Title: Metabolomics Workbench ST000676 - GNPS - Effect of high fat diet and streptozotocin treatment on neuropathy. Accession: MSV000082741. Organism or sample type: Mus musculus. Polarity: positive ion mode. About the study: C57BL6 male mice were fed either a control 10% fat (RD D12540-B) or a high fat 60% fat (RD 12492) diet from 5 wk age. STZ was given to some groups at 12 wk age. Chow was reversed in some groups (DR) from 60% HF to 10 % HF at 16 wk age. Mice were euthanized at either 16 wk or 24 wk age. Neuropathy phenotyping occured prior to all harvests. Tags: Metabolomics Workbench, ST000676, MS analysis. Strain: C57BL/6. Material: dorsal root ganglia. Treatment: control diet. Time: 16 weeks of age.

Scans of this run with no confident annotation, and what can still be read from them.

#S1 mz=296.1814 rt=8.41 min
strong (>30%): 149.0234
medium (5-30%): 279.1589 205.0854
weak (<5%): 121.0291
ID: Assigned ions: 279.1589 C16H23O4+, 149.0234 C8H5O3+. [M+NH4]+ of C16H22O4; probably Dibutyl phthalate, CCCCOC(=O)c1ccccc1C(=O)OCCCC or a near isomer. Likely class: Benzene and substituted derivatives.
Structure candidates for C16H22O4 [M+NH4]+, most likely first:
- Dibutyl phthalate, CCCCOC(=O)c1ccccc1C(=O)OCCCC, p=0.45
- Diisobutyl phthalate, CC(C)COC(=O)c1ccccc1C(=O)OCC(C)C, p=0.03
- other, p=0.52

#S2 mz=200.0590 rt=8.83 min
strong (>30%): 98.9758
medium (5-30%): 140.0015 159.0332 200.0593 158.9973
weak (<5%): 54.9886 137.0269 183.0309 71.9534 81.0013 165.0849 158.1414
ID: Reads as calcium adduct ion (CaC7H14NO3+).

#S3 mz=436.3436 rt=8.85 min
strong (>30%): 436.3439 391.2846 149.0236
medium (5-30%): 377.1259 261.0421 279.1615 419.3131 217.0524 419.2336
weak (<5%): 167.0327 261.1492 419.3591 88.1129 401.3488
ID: Neutral losses: C2H7N to 391.2846. Ion C26H46NO4+, likely [M+NH4]+ of C26H42O4; structure open. Likely class: Benzene and substituted derivatives. A better scan would help confirm this.

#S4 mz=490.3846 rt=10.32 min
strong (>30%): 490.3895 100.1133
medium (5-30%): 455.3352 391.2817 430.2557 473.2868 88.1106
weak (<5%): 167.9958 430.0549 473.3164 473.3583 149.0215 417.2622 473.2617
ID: Neutral losses: NH3 to 473.3583. Best ion formula, uncertain: C30H52NO4+. This spectrum alone may not be enough to confirm it.

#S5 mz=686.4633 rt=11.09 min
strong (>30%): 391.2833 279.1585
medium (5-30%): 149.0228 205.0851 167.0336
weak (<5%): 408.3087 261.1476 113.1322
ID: Best ion formula, uncertain: C40H64NO8+. This ion alone may not settle the call.

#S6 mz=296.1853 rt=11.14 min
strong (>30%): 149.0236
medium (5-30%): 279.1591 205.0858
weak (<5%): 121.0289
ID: Neutral losses: NH3 to 279.1591. Fragment formulas: 279.1591 C16H23O4+, 149.0236 C8H5O3+. [M+NH4]+ of C16H22O4; probably Dibutyl phthalate, CCCCOC(=O)c1ccccc1C(=O)OCCCC or a near isomer. Likely class: Benzene and substituted derivatives.
Structure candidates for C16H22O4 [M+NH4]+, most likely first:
- Dibutyl phthalate, CCCCOC(=O)c1ccccc1C(=O)OCCCC, p=0.45
- Diisobutyl phthalate, CC(C)COC(=O)c1ccccc1C(=O)OCC(C)C, p=0.03
- other, p=0.52

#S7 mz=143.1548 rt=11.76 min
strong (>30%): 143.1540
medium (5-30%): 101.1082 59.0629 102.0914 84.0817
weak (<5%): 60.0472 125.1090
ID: Neutral losses: C3H6 to 101.1082, C3H9N to 84.0817. Fragment formulas: 101.1082 C5H13N2+, 84.0817 C5H10N+. Ion C8H19N2+, likely [M+H]+ of C8H18N2; structure open.

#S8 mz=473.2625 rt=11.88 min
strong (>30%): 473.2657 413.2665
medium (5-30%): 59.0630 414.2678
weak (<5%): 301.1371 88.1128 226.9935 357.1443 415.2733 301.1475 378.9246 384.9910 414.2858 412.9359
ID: Small ions: 88.1128 C5H14N+. Tentative formulas, best first: C30H37N2OS+ (61% of fragment height). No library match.

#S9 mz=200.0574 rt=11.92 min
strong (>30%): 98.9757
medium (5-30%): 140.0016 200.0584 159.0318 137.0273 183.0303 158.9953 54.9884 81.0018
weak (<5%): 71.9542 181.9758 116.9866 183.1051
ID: Reads as calcium adduct ion (CaC7H14NO3+).

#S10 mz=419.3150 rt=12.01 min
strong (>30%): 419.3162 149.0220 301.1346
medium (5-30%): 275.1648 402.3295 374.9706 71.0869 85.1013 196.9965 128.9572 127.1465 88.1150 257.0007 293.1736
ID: Peaks explained: 275.1648 C17H23O3+, 149.0220 C8H5O3+. Ion C26H43O4+, likely [M+H]+ of C26H42O4; structure open.

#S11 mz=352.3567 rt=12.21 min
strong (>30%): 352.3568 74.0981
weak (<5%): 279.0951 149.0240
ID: Best ion formula, uncertain: C23H46NO+. Likely class: Fatty Acyls.
